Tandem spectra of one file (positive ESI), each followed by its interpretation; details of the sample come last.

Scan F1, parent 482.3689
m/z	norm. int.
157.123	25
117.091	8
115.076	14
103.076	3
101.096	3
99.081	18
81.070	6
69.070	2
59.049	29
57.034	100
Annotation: Main product ions: 157.123 C9H17O2+, 99.081 C6H11O+, 59.049 C3H7O+, 57.034 C3H5O+. Likely formula C24H48O8 ([M+NH4]+, ion C24H52NO8+). RT 1112 s.
Candidates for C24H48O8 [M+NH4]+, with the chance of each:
C=CCOCC(C)OCC(C)OCC(C)OCC(C)OCC(C)OCC(C)OCC(C)O (in silico): 0.22
not listed: 0.78

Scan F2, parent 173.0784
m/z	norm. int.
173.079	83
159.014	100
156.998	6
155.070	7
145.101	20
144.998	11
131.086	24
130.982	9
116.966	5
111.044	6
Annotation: Best ion formula, uncertain: C6H14NaO4+. This ion alone may not settle the call. RT 1119 s.

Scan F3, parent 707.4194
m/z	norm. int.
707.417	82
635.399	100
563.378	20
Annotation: Likely formula C33H64O14 ([M+Na]+, ion C33H64NaO14+). This ion alone may not settle the call. RT 1111 s.

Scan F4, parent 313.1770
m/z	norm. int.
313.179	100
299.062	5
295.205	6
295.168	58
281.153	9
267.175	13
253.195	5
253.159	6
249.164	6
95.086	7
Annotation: Best ion formula, uncertain: C18H26NaO3+. This ion alone may not settle the call. RT 1118 s.

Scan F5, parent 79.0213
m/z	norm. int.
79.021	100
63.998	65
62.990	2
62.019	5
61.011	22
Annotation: Dimethyl sulfoxide, C[S+](C)[O-]; C2H6OS, [M+H]+. No standard was run. RT 1120 s.
Candidates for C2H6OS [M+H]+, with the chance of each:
Dimethyl sulfoxide, C[S+](C)[O-]: 0.90
not listed: 0.10

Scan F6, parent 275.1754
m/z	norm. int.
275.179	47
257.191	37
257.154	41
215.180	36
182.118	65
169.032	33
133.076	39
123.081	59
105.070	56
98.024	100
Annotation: Fragment formulas: 182.118 C10H16NO2+, 123.081 C8H11O+, 98.024 C4H4NO2+. Likely formula C16H22N2O2 ([M+H]+, ion C16H23N2O2+). RT 1111 s.
Candidates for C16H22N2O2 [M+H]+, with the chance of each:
N'-(3,3-dimethylbutan-2-yl)-N-phenylbut-2-enediamide, CC(NC(=O)C=CC(=O)Nc1ccccc1)C(C)(C)C: 0.11
not listed: 0.89

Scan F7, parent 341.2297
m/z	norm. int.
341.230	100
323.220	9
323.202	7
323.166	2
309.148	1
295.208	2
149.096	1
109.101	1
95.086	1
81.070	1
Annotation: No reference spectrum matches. No confident formula. Losses from the precursor: H2O to 323.220. Fragments with one fitting formula: 109.101 C8H13+, 95.086 C7H11+, 81.070 C6H9+. RT 1121 s.

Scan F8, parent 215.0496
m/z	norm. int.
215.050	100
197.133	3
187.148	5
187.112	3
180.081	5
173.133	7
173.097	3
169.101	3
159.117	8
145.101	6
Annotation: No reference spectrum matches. No confident formula. RT 1117 s.

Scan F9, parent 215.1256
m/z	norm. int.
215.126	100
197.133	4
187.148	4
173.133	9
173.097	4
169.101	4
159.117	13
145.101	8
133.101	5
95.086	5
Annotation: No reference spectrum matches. No confident formula. RT 1121 s.

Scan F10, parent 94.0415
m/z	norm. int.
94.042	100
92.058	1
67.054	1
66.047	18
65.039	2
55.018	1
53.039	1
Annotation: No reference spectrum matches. No confident formula. Losses from the precursor: CO to 66.047. Fragments with one fitting formula: 65.039 C5H5+, 53.039 C4H5+. RT 1117 s.

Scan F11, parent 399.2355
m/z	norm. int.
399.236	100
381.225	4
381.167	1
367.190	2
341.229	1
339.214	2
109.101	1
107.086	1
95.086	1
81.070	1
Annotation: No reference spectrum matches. No confident formula. Losses from the precursor: H2O to 381.225, C2H4O2 to 339.214. Fragments with one fitting formula: 109.101 C8H13+, 107.086 C8H11+, 95.086 C7H11+, 81.070 C6H9+. RT 1115 s.

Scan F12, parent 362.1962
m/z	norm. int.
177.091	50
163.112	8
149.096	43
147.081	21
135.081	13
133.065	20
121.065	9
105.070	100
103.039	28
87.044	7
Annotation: Peaks explained: 177.091 C11H13O2+, 149.096 C10H13O+, 105.070 C8H9+. Likely formula C20H24O5 ([M+NH4]+, ion C20H28NO5+). RT 1112 s.

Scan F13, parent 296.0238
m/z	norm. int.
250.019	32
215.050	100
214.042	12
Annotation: Fragments: 250.019 C13H10Cl2N+, 214.042 C13H9ClN+. [M+H]+ of C14H11Cl2NO2, probably Diclofenac, O=C(O)Cc1ccccc1Nc1c(Cl)cccc1Cl. Likely class: Benzene and substituted derivatives. RT 1114 s.
Candidates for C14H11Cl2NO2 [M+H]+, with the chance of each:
Diclofenac, O=C(O)Cc1ccccc1Nc1c(Cl)cccc1Cl: 0.80
2-[3-amino-2-(2,6-dichlorophenyl)phenyl]acetic acid, Nc1cccc(CC(=O)O)c1-c1c(Cl)cccc1Cl: 0.05
not listed: 0.15

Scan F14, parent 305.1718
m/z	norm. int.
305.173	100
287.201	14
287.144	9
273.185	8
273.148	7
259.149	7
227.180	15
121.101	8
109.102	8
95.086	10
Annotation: Best ion formula, uncertain: C16H26NaO4+. This ion alone may not settle the call. RT 1118 s.

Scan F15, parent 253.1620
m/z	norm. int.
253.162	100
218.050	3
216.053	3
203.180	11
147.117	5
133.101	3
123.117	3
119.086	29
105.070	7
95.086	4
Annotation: Best ion formula, uncertain: C15H25OS+. A better scan would help confirm this. RT 1112 s.

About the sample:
Acquired on: Q Exactive HF
This injection: extract: solid-phase extraction (HLB disk), acetonitrile/water 10:90; material: river surface water; setting: river, Luxembourg monitoring; method: LC-HRMS Q Exactive HF, positive mode
Study: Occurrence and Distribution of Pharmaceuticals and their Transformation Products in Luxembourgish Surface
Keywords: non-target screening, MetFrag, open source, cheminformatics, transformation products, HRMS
